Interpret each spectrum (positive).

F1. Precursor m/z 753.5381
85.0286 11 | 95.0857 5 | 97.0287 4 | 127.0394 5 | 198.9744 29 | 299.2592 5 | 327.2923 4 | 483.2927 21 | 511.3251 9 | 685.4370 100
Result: By mass alone: 127.0394 C6H7O3+, 85.0286 C4H5O2+. Retention 7.7 min.

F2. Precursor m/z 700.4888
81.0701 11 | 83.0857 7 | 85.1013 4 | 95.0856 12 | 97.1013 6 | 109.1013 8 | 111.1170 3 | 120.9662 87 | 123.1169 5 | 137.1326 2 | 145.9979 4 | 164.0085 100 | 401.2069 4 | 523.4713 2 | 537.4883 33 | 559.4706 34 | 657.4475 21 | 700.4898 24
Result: C36H72NNaO8P+; most likely C36H72NO8P as [M+Na]+. No structure assigned. Likely class: Glycerophospholipids. (p = 0.93). Retention 7.7 min.
Annotated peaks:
  700.4898: C36H72NNaO8P+ (precursor)
  657.4475: C34H67NaO8P+
  559.4706: C34H64NaO4+
  164.0085: C2H8NNaO4P+
  123.1169: C9H15+
  109.1013: C8H13+
  97.1013: C7H13+
  95.0856: C7H11+
  85.1013: C6H13+
  83.0857: C6H11+
  81.0701: C6H9+
Possible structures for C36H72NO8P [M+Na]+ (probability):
  CCCCCCCCCCCCCCC(=O)OCC(COP(=O)(O)OCCNC)OC(=O)CCCCCCCCCCCCCC, p=30%
  CCCCCCCCCCCCCCC(=O)OCC(COP(=O)(O)OCCCN)OC(=O)CCCCCCCCCCCCCC, p=4%
  none of these, p=66%

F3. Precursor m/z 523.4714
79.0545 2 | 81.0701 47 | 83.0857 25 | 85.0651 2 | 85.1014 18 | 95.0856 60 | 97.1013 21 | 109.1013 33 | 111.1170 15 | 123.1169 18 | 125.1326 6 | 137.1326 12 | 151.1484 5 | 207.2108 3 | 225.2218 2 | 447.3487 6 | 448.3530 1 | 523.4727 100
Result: Best ion formula, uncertain: C33H63O4+. (p = 0.66). Retention 7.7 min.
Annotated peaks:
  523.4727: C33H63O4+ (precursor)
  207.2108: C15H27+
  151.1484: C11H19+
  137.1326: C10H17+
  125.1326: C9H17+
  123.1169: C9H15+
  111.1170: C8H15+
  109.1013: C8H13+
  97.1013: C7H13+
  95.0856: C7H11+
  85.1014: C6H13+
  83.0857: C6H11+
  81.0701: C6H9+

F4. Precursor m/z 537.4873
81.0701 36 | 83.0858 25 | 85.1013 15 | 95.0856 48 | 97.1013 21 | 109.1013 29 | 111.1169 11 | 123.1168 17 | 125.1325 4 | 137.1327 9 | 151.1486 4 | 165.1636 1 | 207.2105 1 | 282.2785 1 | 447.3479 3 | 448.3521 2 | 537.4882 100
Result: Candidate ion formulas, none certain: C34H65O4+ 0.85. Under C34H65O4+: fragments: 151.1486 C11H19+, 137.1327 C10H17+, 125.1325 C9H17+, 123.1168 C9H15+, 111.1169 C8H15+, 109.1013 C8H13+, 97.1013 C7H13+, 95.0856 C7H11+, 85.1013 C6H13+, 83.0858 C6H11+, 81.0701 C6H9+. Retention 7.7 min.

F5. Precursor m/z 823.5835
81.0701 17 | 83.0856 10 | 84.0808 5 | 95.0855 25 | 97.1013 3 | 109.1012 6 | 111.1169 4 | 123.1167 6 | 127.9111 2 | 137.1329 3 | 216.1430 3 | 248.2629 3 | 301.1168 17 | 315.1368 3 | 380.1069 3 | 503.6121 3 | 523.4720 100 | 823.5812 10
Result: Tentatively CCCCCCCCCCCCCCC(=O)OCC(COP(=O)(O)OCC(O)COC(=O)C(N)CCCCN)OC(=O)CCCCCCCCCCCCCC or a related isomer (C42H83N2O11P, [M+H]+). Likely class: Glycerophospholipids. (p = 0.52). Retention 7.7 min.
Annotated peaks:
  823.5812: C42H84N2O11P+ (precursor)
  523.4720: C33H63O4+
  301.1168: C9H22N2O7P+
  123.1167: C9H15+
  109.1012: C8H13+
  95.0855: C7H11+
  84.0808: C5H10N+
  83.0856: C6H11+
  81.0701: C6H9+
Possible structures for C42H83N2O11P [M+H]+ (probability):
  CCCCCCCCCCCCCCC(=O)OCC(COP(=O)(O)OCC(O)COC(=O)C(N)CCCCN)OC(=O)CCCCCCCCCCCCCC, p=17%
  CC(C)CCCCCCCCCCCC(=O)OCC(COP(=O)(O)OCC(O)COC(=O)C(N)CCCCN)OC(=O)CCCCCCCCCCCC(C)C (in silico), p=6%
  none of these, p=77%

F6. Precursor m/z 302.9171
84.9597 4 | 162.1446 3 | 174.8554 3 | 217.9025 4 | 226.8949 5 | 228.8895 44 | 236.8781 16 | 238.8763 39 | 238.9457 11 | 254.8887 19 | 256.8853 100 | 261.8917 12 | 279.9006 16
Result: Reads as inorganic or metal-containing ion. (p = 0.80). Retention 7.8 min.

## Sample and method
Organism or sample type: Bacillus subtilis
Acquired on: Q Exactive
Genotype: wild type
Data set: IIN - Bacillus subtilis delta-SRF
Keywords: Metabolomics, Surfactine, Bacillus subtilis, Ion Identity Networking
